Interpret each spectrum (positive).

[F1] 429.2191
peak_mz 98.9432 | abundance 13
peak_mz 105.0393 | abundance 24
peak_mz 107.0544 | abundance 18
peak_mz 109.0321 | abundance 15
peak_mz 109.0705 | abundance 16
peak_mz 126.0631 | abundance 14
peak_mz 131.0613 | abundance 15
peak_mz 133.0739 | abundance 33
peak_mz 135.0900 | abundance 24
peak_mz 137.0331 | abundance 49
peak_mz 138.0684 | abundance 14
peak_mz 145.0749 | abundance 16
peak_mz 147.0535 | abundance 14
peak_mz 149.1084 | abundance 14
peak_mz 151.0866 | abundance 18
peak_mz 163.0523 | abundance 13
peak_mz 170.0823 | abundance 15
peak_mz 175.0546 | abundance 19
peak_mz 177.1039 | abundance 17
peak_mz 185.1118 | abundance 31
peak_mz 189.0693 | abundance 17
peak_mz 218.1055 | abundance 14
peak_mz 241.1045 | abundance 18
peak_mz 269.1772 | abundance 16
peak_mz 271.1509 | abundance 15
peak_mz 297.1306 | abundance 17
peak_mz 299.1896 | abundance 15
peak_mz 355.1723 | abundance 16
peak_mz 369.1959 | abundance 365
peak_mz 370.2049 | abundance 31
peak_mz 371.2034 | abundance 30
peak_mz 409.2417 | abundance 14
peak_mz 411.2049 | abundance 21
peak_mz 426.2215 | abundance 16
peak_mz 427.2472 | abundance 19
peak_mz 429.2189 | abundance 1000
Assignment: Ion formula probably C24H30FN2O4+. Confidence 0.53. Retention time: 245 s.
Assigned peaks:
- 429.2189 precursor
- 369.1959 C22H26FN2O2+ (C2H4O2 lost)
- 189.0693 C15H9+
- 177.1039 C7H14FN2O2+
- 170.0823 C5H13FNO4+
- 151.0866 C8H11N2O+

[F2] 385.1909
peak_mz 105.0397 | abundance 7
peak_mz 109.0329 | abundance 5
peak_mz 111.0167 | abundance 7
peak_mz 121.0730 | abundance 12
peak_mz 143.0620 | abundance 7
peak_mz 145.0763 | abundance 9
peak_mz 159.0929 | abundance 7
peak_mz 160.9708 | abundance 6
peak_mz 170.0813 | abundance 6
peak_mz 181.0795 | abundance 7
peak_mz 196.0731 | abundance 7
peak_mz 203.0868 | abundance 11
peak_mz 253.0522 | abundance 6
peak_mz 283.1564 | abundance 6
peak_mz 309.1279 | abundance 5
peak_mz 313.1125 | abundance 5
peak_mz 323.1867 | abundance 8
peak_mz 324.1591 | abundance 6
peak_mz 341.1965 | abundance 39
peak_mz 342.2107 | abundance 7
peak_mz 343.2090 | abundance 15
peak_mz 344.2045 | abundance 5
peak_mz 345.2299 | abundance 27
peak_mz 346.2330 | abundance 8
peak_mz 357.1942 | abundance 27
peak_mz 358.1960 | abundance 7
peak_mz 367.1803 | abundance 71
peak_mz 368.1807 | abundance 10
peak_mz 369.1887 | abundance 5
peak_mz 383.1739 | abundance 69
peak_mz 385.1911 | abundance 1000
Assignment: Precursor loses H2O to 367.1803, CO to 357.1942. By mass alone: 170.0813 C8H12NO3+, 145.0763 C9H9N2+. Retention time: 214 s.

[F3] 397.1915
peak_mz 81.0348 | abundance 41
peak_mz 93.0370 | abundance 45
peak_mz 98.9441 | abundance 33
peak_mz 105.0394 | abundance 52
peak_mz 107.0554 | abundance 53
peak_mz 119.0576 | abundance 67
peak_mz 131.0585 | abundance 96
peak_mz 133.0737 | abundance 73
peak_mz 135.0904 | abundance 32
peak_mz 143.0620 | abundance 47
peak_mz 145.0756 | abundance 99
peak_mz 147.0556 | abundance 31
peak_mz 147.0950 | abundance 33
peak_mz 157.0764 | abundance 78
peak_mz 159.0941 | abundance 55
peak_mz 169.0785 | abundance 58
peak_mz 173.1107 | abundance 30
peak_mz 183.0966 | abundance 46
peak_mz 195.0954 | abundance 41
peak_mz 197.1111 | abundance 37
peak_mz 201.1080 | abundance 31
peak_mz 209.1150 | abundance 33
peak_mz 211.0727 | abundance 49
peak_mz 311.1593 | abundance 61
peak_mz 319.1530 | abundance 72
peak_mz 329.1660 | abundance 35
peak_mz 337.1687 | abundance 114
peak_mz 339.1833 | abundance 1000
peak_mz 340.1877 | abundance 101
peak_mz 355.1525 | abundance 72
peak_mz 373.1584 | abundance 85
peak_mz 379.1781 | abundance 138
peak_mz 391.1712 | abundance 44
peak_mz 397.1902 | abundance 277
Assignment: Precursor loses C2H4O2 to 337.1687. By mass alone: 157.0764 C10H9N2+, 145.0756 C9H9N2+. Retention time: 278 s.

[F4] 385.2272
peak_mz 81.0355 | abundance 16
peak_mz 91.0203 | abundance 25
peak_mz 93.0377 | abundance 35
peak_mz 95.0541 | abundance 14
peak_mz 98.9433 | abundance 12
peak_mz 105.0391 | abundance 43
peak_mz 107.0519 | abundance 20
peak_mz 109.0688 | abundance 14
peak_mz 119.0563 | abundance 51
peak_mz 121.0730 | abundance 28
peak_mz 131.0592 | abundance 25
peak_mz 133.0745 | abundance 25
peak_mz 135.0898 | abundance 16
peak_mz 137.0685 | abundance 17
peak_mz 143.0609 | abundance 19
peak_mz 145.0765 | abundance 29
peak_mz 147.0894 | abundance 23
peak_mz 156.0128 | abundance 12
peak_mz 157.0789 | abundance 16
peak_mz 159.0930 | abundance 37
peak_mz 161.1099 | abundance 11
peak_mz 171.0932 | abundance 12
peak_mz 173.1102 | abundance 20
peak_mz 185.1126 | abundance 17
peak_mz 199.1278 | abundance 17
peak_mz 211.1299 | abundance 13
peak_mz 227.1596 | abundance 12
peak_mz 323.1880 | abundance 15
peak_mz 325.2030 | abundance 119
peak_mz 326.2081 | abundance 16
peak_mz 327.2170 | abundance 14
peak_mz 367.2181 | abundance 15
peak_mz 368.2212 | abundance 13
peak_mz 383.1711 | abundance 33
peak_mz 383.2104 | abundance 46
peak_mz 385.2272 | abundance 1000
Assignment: By mass alone: 145.0765 C9H9N2+, 143.0609 C9H7N2+. Retention time: 296 s.

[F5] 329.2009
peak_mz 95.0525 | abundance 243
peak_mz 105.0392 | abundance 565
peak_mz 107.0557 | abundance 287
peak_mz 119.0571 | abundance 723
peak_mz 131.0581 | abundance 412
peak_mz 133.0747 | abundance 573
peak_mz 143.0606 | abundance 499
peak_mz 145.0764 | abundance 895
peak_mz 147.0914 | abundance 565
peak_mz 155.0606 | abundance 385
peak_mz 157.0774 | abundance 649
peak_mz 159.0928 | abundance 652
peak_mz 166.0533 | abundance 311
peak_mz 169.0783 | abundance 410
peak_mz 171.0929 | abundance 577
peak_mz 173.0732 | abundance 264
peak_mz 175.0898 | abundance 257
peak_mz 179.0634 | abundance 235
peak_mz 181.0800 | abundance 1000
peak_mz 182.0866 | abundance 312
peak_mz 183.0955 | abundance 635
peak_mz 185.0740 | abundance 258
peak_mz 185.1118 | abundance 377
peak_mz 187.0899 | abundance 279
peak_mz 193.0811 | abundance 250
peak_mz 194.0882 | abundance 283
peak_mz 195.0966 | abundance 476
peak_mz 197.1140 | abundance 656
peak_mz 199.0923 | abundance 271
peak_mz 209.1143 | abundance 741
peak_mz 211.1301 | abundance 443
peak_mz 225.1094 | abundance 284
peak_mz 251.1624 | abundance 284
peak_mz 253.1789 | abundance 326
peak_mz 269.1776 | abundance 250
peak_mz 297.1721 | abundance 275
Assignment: By mass alone: 147.0914 C9H11N2+, 145.0764 C9H9N2+, 143.0606 C9H7N2+. Retention time: 243 s.

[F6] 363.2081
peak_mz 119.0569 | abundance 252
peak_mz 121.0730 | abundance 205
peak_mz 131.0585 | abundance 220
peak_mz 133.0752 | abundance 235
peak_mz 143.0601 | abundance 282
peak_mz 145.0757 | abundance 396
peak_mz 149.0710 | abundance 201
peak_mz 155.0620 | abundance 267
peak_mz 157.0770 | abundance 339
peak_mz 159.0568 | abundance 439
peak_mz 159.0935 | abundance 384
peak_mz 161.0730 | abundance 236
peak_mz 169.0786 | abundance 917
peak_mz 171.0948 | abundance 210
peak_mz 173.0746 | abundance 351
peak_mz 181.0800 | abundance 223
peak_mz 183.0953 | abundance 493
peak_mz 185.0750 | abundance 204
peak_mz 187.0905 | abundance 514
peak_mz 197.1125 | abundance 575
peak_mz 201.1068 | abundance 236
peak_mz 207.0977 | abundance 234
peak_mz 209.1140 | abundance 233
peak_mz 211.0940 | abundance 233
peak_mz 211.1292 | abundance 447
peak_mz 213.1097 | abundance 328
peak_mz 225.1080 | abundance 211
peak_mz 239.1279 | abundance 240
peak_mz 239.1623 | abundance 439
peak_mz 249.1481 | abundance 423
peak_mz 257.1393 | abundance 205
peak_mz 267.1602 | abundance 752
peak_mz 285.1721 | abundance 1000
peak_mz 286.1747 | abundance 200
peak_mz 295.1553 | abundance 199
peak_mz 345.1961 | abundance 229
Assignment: Precursor loses H2O to 345.1961. By mass alone: 145.0757 C9H9N2+, 143.0601 C9H7N2+. Retention time: 208 s.

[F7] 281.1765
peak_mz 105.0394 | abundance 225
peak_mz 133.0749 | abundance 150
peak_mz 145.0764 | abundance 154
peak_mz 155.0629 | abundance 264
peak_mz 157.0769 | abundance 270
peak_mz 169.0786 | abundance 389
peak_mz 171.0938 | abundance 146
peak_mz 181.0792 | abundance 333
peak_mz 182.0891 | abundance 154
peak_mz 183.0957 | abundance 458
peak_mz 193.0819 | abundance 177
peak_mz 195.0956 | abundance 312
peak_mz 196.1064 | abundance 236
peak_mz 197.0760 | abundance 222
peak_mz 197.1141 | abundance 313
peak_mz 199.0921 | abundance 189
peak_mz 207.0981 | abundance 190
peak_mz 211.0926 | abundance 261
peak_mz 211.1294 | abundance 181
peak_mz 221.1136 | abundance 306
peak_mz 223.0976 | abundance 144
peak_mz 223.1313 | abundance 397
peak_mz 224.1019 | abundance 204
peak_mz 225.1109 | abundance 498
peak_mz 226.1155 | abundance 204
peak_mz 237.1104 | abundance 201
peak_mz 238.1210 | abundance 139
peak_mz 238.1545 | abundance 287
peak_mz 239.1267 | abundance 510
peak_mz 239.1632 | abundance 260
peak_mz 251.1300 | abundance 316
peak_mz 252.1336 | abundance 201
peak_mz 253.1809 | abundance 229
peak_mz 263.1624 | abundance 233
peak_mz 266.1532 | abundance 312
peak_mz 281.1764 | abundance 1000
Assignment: Precursor loses CO to 253.1809. By mass alone: 145.0764 C9H9N2+. Retention time: 273 s.

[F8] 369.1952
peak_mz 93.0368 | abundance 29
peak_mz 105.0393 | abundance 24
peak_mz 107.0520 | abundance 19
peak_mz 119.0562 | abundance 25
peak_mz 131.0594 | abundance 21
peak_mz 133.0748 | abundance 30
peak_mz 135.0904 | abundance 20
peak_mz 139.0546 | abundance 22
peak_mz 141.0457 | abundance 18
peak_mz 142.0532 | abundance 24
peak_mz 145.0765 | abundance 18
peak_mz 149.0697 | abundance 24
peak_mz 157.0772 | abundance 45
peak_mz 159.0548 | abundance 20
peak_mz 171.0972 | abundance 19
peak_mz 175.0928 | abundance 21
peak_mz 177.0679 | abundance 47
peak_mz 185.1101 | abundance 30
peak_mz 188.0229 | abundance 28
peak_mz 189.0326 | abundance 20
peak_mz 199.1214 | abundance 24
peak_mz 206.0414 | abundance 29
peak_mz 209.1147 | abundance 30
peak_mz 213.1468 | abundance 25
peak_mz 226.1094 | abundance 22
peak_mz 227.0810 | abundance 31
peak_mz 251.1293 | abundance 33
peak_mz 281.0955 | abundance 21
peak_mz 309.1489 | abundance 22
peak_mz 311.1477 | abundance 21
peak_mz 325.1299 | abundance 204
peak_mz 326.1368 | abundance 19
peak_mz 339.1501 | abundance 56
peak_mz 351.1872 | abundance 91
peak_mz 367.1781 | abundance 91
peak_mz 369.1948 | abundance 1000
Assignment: By mass alone: 145.0765 C9H9N2+, 139.0546 C11H7+. Retention time: 226 s.

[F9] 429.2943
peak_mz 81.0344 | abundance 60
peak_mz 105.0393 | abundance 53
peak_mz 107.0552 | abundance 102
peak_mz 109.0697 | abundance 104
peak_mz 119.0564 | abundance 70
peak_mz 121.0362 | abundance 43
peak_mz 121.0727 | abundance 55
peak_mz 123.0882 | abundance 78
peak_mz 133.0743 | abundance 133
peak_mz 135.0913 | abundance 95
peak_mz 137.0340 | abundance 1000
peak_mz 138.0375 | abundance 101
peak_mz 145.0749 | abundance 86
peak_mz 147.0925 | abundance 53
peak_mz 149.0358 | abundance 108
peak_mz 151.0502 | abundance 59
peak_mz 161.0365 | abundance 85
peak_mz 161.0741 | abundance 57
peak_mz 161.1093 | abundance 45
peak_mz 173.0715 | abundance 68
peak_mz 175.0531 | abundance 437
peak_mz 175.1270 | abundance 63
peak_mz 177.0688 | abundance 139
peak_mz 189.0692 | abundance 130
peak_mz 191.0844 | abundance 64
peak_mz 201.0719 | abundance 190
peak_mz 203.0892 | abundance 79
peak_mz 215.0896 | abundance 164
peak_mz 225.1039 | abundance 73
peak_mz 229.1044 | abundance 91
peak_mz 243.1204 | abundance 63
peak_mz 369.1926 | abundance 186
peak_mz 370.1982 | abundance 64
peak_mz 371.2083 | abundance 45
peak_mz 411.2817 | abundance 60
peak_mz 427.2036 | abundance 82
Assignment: By mass alone: 137.0340 C6H5N2O2+, 135.0913 C8H11N2+. Retention time: 275 s.

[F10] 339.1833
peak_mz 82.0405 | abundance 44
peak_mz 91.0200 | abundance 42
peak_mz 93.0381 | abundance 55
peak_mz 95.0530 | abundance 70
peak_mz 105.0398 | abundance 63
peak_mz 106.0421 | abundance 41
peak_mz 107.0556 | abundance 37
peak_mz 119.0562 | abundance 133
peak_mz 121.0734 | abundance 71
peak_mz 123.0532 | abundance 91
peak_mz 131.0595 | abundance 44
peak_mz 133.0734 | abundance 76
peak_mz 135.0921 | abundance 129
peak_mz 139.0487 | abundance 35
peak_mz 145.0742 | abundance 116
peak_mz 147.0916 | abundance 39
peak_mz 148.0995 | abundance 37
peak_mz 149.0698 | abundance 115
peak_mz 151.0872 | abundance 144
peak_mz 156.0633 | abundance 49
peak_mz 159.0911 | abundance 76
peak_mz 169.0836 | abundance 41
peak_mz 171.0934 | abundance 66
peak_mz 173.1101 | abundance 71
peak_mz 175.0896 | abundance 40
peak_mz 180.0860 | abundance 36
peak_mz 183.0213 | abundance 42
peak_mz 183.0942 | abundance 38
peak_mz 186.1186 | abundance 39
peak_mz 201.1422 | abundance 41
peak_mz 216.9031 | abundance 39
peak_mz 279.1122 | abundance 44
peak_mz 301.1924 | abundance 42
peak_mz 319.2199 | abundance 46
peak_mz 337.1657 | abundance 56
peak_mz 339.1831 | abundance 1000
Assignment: By mass alone: 147.0916 C9H11N2+, 135.0921 C8H11N2+. Retention time: 214 s.

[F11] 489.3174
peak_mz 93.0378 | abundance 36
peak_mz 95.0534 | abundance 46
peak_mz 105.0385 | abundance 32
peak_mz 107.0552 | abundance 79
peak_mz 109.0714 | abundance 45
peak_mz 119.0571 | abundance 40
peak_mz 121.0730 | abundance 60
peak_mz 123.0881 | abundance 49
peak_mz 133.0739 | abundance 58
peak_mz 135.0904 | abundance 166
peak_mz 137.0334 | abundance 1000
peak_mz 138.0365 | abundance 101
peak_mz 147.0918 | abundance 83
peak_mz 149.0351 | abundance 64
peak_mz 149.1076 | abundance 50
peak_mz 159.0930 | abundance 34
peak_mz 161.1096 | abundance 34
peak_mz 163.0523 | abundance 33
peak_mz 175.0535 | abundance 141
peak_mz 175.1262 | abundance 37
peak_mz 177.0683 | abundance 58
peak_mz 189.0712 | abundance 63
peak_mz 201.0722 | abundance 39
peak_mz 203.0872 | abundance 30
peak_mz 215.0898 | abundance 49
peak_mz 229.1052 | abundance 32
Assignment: By mass alone: 149.1076 C9H13N2+, 147.0918 C9H11N2+. Retention time: 261 s.

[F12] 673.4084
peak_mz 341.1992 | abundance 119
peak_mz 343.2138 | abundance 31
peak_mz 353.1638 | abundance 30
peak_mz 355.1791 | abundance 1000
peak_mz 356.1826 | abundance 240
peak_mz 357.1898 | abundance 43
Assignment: Ion formula probably C40H58NaO7+. Another ion of the same compound would help confirm this. Much of the strong signal is not assigned to this ion. Retention time: 287 s.

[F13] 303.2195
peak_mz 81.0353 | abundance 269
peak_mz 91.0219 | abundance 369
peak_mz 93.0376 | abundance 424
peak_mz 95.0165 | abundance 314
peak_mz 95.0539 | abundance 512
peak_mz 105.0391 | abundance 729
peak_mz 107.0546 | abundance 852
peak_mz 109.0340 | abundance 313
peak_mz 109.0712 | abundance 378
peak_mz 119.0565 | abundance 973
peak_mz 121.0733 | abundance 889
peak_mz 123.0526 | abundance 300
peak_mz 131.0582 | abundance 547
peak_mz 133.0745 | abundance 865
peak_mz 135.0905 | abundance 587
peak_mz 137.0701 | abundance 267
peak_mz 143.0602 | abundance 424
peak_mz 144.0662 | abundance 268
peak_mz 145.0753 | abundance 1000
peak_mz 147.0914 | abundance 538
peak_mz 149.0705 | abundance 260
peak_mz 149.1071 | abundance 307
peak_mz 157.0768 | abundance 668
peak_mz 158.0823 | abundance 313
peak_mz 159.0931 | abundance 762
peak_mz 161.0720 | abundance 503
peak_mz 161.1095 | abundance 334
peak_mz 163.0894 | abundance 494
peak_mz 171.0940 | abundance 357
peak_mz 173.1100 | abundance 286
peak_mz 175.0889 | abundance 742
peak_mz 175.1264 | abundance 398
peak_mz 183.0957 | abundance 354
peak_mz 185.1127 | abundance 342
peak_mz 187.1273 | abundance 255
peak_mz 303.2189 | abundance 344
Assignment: By mass alone: 149.1071 C9H13N2+, 147.0914 C9H11N2+, 143.0602 C9H7N2+. Retention time: 209 s.

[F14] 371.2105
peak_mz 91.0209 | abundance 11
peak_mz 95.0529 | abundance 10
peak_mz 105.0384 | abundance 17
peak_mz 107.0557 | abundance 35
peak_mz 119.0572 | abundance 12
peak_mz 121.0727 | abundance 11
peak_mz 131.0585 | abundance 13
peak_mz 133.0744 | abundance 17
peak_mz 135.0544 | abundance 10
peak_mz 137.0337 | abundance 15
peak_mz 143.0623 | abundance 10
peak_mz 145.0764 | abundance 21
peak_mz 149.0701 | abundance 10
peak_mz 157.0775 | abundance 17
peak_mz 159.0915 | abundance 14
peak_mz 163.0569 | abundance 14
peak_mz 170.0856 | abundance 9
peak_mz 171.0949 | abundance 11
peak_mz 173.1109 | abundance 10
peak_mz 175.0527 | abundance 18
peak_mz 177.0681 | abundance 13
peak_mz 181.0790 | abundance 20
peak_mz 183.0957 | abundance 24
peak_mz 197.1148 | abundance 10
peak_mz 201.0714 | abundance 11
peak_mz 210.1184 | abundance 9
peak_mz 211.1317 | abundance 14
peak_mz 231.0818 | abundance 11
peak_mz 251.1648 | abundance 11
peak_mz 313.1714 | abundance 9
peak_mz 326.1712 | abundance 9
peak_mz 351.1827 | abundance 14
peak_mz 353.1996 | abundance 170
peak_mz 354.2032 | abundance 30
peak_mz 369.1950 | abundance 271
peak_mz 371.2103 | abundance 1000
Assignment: Ranked ion formulas (unconfirmed): C18H32N2O4P+ (51% of fragment height). Top candidate: [M+H]+ of C18H31N2O4P. If C18H32N2O4P+: fragment formulas: 353.1996 C18H30N2O3P+, 177.0681 C7H14O3P+, 175.0527 C7H12O3P+, 159.0915 C10H11N2+, 145.0764 C9H9N2+. Precursor loses H2O to 353.1996. Retention time: 262 s.

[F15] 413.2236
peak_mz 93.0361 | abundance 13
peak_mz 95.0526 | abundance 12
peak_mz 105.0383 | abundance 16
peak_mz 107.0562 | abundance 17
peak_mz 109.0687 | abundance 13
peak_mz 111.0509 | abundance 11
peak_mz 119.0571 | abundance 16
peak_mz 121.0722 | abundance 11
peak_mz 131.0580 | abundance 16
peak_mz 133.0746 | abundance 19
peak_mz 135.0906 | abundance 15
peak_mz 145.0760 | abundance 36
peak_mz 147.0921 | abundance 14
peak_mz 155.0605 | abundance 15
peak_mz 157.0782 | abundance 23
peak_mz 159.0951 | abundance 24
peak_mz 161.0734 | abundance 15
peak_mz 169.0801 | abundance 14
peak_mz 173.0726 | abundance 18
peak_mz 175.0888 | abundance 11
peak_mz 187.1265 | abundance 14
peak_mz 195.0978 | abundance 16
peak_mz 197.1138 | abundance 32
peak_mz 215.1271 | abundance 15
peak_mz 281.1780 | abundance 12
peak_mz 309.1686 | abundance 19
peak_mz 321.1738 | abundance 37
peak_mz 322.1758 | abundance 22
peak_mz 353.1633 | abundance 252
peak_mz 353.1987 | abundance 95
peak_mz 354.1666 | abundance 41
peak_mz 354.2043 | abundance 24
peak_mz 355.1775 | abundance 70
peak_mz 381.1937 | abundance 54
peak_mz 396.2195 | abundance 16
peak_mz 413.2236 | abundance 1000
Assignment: By mass alone: 147.0921 C9H11N2+, 145.0760 C9H9N2+. Retention time: 290 s.

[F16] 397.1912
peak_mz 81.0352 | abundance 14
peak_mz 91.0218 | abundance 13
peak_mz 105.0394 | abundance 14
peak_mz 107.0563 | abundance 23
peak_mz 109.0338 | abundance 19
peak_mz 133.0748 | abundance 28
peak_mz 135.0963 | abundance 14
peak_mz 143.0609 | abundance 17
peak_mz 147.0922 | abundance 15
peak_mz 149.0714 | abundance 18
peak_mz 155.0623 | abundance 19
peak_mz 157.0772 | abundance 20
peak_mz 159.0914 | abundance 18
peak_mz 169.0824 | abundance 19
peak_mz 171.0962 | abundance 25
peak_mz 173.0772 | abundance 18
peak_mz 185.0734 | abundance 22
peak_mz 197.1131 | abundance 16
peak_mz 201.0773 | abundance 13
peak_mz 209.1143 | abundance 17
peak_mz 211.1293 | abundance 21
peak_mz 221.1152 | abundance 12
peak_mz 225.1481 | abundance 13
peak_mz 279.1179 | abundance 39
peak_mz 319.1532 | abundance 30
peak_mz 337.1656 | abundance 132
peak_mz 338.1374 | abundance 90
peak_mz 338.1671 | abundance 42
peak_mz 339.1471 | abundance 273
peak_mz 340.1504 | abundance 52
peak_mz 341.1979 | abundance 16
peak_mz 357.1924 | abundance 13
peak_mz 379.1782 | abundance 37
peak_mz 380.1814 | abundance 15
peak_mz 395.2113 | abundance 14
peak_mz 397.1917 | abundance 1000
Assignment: By mass alone: 159.0914 C10H11N2+, 147.0922 C9H11N2+, 143.0609 C9H7N2+. Retention time: 215 s.

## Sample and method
Sample origin: Sarcophyton glaucum
Mass spectrometer: maXis
Preparation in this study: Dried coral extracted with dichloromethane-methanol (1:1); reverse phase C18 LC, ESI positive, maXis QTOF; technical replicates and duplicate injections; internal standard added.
Setting: Short Drop-Off
Method: C18 reverse phase, ESI positive, maXis
Latitude and longitude as deposited: 7.27 N, 134.53 E
Extract: dichloromethane-methanol (1:1)
Material: soft coral crude extract
Strain: S. glaucum clade F
Project: Sarcophyton coral samples from Palau
Accession: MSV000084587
